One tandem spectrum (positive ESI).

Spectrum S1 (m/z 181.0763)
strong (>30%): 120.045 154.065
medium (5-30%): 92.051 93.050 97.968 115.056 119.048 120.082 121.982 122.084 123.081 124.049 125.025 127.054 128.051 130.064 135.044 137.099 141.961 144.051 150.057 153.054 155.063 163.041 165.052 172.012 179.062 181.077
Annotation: Tentatively 1,10-Phenanthroline, c1cnc2c(c1)ccc1cccnc12 or a related isomer (C12H8N2, [M+H]+). Observed at 182 s.

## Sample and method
Organism or sample type: Homo sapiens
MS platform: maXis
Preparation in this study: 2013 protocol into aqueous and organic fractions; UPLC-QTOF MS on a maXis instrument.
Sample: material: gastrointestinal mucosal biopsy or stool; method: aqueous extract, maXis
Project: Human dataset
Keywords: Human, Gastrointestinal tract
